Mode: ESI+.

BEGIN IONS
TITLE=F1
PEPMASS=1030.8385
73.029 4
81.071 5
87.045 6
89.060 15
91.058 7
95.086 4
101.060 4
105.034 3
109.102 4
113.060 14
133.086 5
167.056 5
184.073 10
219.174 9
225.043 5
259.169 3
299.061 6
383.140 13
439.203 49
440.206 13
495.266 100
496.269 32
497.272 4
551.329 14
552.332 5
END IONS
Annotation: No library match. No formula scored well. Fragments with one fitting formula: 89.060 C4H9O2+, 87.045 C4H7O2+, 81.071 C6H9+. RT = 3348 s

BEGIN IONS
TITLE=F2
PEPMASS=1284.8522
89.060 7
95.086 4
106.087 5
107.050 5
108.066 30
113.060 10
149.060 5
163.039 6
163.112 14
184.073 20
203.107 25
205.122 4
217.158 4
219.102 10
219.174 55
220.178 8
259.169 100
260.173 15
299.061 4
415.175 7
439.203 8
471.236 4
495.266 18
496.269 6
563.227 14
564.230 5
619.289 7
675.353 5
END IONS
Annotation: Best ion formula, uncertain: C64H115N11NaO14+. Estimated probability 0.56. RT = 3348 s.
Annotated peaks: 113.060 = C6H9O2+; 108.066 = C3H10NO3+; 107.050 = C7H7O+; 106.087 = C4H12NO2+

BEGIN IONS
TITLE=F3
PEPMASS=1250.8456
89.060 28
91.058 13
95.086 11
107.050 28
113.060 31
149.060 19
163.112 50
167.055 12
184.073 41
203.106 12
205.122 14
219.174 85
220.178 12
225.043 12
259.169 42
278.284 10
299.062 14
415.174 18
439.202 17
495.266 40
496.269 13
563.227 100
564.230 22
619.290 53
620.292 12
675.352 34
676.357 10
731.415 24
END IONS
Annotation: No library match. No formula scored well. Fragments with one fitting formula: 89.060 C4H9O2+. Often a marker: 89.060 (polyethylene glycol unit); isomers are possible. RT = 3349 s

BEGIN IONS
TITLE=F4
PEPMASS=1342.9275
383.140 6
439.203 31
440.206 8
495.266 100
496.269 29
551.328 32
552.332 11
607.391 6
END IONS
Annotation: Likely Tris(2,4-di-tert-butylphenyl)phosphate, CC(C)(C)c1ccc(OP(=O)(Oc2ccc(C(C)(C)C)cc2C(C)(C)C)Oc2ccc(C(C)(C)C)cc2C(C)(C)C)c(C(C)(C)C)c1 (C42H63O4P, [2M+NH4]+). Likely class: Organic phosphoric acids and derivatives. Another ion of the same compound would help confirm this. Estimated probability 0.77. RT = 3349 s

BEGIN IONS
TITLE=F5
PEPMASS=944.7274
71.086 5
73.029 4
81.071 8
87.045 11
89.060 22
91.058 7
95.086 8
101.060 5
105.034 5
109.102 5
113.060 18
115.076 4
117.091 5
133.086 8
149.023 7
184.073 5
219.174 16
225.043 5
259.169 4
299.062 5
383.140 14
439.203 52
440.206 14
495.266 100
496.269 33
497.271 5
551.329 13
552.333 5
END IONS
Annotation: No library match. No formula scored well. Fragments with one fitting formula: 89.060 C4H9O2+, 87.045 C4H7O2+, 81.071 C6H9+, 71.086 C5H11+. Often a marker: 89.060 (polyethylene glycol unit); isomers are possible. RT = 3351 s

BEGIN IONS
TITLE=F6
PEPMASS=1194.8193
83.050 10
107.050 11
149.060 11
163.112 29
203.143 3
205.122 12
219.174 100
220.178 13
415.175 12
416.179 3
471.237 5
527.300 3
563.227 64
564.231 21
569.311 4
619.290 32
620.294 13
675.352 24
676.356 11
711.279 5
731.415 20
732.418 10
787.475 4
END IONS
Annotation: Likely Antioxidant 1010, CC(C)(C)c1cc(CCC(=O)OCC(COC(=O)CCc2cc(C(C)(C)C)c(O)c(C(C)(C)C)c2)(COC(=O)CCc2cc(C(C)(C)C)c(O)c(C(C)(C)C)c2)COC(=O)CCc2cc(C(C)(C)C)c(O)c(C(C)(C)C)c2)cc(C(C)(C)C)c1O (C73H108O12, [M+NH4]+). Estimated probability 0.83. RT = 3352 s.
Annotated peaks: 787.475 = C48H67O9+; 731.415 = C44H59O9+; 675.352 = C40H51O9+; 219.174 = C15H23O+ (piece *Cc1cc(C(C)(C)C)c(O)c(C(C)(C)C)c1); 205.122 = C13H17O2+; 163.112 = C11H15O+; 149.060 = C9H9O2+; 107.050 = C7H7O+ hydroxybenzyl; 83.050 = C5H7O+
Structure candidates for C73H108O12 [M+NH4]+, most likely first: Antioxidant 1010, CC(C)(C)c1cc(CCC(=O)OCC(COC(=O)CCc2cc(C(C)(C)C)c(O)c(C(C)(C)C)c2)(COC(=O)CCc2cc(C(C)(C)C)c(O)c(C(C)(C)C)c2)COC(=O)CCc2cc(C(C)(C)C)c(O)c(C(C)(C)C)c2)cc(C(C)(C)C)c1O: 0.83; other: 0.17

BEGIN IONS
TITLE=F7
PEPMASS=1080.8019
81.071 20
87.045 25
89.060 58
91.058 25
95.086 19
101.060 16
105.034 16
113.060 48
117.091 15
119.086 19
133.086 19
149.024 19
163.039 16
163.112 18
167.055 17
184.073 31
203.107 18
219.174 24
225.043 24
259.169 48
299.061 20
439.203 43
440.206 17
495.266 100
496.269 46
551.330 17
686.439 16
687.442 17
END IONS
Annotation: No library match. No formula scored well. Fragments with one fitting formula: 89.060 C4H9O2+, 87.045 C4H7O2+, 81.071 C6H9+. Often a marker: 89.060 (polyethylene glycol unit); isomers are possible. RT = 3352 s

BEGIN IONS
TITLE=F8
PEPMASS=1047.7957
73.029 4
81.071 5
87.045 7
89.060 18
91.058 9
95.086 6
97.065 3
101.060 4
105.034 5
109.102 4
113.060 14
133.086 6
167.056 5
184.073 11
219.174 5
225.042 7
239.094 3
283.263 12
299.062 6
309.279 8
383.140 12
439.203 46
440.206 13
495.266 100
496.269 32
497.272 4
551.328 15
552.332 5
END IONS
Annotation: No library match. No formula scored well. Fragments with one fitting formula: 89.060 C4H9O2+, 87.045 C4H7O2+, 81.071 C6H9+. Often a marker: 89.060 (polyethylene glycol unit); isomers are possible. RT = 3353 s

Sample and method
Source: Theonella swinhoei
Instrument: Q Exactive
Sample: strain: yellow chemotype
Study: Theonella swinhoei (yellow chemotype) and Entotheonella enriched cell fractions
